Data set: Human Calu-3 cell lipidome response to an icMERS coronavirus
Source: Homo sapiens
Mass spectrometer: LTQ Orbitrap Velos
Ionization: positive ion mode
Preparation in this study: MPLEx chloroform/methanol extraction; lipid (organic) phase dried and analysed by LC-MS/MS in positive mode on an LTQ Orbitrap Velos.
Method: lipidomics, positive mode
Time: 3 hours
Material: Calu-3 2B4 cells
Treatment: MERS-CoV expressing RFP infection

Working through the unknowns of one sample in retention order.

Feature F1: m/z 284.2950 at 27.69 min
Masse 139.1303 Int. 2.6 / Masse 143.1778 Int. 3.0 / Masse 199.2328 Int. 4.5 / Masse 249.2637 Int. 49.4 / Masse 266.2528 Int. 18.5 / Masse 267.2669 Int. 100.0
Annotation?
Best ion formula, uncertain: C18H38NO+. This scan alone may not settle the call.

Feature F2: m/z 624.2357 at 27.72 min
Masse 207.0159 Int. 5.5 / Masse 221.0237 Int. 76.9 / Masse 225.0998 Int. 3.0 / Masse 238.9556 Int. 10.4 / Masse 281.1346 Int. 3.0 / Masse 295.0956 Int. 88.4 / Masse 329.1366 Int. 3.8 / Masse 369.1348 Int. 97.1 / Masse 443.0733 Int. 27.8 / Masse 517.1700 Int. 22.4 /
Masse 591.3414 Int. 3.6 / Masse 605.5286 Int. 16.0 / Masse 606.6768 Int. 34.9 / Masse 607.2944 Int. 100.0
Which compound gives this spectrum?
Likely siloxane background ion. This scan alone may not settle the call.

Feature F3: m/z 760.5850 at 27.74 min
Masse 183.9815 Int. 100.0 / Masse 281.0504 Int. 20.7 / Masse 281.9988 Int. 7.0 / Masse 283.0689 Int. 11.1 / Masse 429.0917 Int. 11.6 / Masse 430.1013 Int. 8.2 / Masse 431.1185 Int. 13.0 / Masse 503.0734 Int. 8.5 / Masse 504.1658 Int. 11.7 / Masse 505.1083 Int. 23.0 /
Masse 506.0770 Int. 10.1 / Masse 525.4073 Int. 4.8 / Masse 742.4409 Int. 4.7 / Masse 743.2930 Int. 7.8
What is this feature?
Ion formula C42H83NO8P+; adduct and structure open. This scan alone may not settle the call. Some main peaks are unassigned, so the spectrum may be mixed.

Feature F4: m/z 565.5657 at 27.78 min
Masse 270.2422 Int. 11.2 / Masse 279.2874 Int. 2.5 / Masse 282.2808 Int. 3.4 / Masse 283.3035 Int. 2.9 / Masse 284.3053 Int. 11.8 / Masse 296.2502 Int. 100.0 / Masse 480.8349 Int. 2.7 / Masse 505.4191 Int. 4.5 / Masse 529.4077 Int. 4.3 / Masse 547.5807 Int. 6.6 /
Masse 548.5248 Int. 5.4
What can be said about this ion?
Best ion formula, uncertain: C36H73N2O2+. This scan alone may not settle the call.

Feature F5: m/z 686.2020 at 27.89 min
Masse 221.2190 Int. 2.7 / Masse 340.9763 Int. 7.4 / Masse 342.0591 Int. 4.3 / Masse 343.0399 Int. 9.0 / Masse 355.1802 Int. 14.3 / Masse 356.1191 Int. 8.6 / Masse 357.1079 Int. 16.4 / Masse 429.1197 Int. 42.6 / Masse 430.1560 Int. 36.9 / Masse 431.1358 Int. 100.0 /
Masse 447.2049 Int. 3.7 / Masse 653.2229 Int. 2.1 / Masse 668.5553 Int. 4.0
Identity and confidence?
Likely siloxane background ion. This scan alone may not settle the call.

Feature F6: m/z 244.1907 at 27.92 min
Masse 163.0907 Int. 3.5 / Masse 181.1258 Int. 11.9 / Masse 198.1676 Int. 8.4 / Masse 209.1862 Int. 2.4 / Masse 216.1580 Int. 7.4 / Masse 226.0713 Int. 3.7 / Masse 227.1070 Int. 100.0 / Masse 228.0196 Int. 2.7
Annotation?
Ion formula C13H26NO3+; adduct and structure open. This scan alone may not settle the call. Some main peaks are unassigned, so the spectrum may be mixed.

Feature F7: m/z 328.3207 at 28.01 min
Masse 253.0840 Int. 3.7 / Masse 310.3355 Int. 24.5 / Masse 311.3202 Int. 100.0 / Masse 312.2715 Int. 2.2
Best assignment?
Best ion formula, uncertain: C20H42NO2+.

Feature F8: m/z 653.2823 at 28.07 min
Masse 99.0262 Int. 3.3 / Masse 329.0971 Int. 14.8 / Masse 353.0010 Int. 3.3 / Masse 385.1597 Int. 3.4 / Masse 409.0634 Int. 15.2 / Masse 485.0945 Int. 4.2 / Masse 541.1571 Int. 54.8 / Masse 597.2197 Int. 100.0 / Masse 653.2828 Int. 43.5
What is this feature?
Mass differences fit C4H8 to 597.2197. Ranked ion formulas (unconfirmed): C36H42N2NaO8+ (score 0.23, explains 95%).
